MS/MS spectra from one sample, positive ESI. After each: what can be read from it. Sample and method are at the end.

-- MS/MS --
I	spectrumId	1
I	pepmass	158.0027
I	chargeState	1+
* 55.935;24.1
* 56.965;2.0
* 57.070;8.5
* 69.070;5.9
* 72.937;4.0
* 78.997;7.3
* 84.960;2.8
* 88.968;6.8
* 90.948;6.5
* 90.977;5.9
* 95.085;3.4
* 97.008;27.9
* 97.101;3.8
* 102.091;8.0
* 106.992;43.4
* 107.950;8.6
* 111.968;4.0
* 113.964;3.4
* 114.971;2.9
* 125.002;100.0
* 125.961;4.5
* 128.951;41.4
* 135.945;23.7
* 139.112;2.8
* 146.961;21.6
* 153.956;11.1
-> No confident formula. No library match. It comes off at 0.1 min.

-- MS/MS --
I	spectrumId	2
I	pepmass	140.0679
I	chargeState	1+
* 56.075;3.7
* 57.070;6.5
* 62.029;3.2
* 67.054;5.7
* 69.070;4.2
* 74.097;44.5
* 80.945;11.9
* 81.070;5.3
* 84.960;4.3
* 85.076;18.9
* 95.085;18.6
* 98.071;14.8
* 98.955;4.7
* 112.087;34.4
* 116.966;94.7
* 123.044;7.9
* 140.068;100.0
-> Ion formula probably C5H11NNaO2+. The call may need more than this one scan. Much of the strong signal is not assigned to this ion. It comes off at 0.1 min.

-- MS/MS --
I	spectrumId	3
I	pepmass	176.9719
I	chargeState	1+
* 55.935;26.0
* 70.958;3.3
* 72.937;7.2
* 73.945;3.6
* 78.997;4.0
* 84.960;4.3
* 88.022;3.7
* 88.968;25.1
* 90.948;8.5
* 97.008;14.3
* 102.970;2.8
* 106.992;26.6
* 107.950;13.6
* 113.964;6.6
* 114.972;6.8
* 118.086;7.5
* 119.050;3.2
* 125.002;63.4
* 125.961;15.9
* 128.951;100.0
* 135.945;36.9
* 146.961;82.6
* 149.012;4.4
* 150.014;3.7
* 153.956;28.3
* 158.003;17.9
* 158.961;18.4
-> Likely inorganic or metal-containing ion. (p = 0.80). It comes off at 0.1 min.

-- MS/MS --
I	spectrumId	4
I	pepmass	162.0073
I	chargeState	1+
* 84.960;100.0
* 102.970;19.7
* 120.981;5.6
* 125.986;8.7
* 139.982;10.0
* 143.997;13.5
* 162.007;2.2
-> Likely metal adduct ion. (p = 0.64). It comes off at 0.1 min.

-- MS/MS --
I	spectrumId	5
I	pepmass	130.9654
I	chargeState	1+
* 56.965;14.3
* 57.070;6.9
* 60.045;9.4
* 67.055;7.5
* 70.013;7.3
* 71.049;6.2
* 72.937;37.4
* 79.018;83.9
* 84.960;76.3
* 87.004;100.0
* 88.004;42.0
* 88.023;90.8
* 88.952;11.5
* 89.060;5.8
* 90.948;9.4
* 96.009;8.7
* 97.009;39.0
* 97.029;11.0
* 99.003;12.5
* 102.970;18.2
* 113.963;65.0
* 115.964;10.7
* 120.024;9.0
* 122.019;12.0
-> Neutral losses: CO to 102.970, CH2O2 to 84.960, C2H2O3 to 56.965. No confident formula. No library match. It comes off at 0.1 min.

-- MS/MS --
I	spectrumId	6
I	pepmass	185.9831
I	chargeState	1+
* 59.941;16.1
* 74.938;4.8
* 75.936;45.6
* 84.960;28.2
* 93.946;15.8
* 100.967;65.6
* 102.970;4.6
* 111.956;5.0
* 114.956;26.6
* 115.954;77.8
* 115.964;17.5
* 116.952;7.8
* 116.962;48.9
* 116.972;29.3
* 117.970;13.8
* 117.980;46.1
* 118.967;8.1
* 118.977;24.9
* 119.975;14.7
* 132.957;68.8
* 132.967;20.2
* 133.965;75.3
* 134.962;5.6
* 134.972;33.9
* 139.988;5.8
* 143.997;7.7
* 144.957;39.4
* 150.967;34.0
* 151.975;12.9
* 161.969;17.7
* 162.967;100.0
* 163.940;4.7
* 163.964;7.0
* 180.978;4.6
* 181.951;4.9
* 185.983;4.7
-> Likely inorganic or metal-containing ion. (p = 0.80). It comes off at 0.2 min.

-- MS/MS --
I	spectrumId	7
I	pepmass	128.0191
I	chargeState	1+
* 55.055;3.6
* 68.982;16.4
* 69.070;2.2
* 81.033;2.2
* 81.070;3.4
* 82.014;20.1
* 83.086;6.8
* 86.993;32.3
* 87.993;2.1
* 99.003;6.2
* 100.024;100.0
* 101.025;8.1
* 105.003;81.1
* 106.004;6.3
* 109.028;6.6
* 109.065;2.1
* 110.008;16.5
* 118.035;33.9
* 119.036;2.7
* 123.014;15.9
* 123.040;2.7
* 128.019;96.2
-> Likely magnesium adduct ion: MgC3H6NO3+. (p = 0.73). It comes off at 0.2 min.

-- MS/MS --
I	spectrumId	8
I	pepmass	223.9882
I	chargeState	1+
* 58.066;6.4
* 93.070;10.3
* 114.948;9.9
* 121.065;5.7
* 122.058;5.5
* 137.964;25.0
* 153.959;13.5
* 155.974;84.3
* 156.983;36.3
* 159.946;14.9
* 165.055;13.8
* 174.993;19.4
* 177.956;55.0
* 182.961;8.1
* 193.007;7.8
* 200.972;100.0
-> Likely inorganic or metal-containing ion. (p = 0.80). It comes off at 0.2 min.

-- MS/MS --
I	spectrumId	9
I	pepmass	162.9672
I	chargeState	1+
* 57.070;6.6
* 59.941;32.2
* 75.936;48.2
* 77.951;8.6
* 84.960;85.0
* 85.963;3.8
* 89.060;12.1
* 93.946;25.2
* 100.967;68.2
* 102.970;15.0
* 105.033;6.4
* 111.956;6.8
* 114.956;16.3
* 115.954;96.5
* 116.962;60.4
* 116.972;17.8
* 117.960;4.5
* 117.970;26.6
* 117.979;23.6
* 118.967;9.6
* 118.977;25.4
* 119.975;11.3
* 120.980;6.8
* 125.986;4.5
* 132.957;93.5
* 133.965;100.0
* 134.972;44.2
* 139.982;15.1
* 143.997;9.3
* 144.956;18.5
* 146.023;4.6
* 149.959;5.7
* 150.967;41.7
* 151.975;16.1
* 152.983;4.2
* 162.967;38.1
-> Likely inorganic or metal-containing ion. (p = 0.80). It comes off at 0.2 min.

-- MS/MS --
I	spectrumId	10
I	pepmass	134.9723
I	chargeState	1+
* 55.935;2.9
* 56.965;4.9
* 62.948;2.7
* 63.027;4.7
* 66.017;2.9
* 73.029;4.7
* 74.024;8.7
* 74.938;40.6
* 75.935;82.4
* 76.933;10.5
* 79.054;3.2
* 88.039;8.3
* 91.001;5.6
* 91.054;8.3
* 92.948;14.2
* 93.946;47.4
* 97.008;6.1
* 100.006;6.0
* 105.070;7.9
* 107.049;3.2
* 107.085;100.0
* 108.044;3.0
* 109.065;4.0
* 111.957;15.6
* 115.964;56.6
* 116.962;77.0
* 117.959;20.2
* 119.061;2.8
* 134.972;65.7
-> Likely inorganic or metal-containing ion. (p = 0.80). It comes off at 0.3 min.

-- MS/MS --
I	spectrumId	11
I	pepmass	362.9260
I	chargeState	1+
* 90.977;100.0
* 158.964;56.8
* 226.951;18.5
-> Likely inorganic or metal-containing ion. (p = 0.80). It comes off at 0.3 min.

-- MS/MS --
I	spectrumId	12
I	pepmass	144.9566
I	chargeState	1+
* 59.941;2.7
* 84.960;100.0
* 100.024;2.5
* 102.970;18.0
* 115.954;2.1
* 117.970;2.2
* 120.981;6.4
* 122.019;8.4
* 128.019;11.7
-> Likely inorganic or metal-containing ion. (p = 0.80). It comes off at 0.3 min.

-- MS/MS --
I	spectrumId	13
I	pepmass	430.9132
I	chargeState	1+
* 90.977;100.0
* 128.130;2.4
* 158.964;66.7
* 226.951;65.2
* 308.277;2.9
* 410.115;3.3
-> Likely salt cluster ion: C6H6O12Na7+. (p = 0.84). It comes off at 0.3 min.

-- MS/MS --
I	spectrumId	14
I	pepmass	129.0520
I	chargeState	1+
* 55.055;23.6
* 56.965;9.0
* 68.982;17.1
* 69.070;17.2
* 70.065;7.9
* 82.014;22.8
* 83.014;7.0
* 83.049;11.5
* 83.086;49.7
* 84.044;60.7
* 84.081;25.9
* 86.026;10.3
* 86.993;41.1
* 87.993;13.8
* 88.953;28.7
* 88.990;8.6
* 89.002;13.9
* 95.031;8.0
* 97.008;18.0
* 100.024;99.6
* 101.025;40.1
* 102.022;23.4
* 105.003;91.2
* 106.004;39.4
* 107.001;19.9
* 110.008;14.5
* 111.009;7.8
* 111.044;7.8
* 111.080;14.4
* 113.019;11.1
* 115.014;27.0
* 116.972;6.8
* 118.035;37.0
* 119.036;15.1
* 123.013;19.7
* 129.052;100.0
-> No confident formula. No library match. It comes off at 0.3 min.

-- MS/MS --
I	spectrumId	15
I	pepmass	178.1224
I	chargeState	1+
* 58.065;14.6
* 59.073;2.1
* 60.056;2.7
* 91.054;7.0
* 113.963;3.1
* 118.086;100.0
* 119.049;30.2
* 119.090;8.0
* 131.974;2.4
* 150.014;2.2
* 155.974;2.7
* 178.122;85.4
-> Ion formula probably C11H16NO+. It comes off at 0.3 min.

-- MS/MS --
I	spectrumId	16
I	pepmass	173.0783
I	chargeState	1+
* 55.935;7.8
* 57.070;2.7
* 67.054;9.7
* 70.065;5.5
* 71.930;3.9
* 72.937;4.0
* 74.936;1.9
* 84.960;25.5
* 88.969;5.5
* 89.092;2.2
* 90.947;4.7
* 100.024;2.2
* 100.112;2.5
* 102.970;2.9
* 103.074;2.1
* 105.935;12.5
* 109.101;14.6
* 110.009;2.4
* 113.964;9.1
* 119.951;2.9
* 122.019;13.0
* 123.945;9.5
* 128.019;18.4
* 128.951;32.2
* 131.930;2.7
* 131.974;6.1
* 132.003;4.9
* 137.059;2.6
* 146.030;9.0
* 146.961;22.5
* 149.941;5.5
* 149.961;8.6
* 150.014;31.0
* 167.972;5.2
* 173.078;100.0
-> Neutral losses: C2H7N to 128.019. No confident formula. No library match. It comes off at 0.3 min.

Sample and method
Mass spectrometer: Q Exactive
Study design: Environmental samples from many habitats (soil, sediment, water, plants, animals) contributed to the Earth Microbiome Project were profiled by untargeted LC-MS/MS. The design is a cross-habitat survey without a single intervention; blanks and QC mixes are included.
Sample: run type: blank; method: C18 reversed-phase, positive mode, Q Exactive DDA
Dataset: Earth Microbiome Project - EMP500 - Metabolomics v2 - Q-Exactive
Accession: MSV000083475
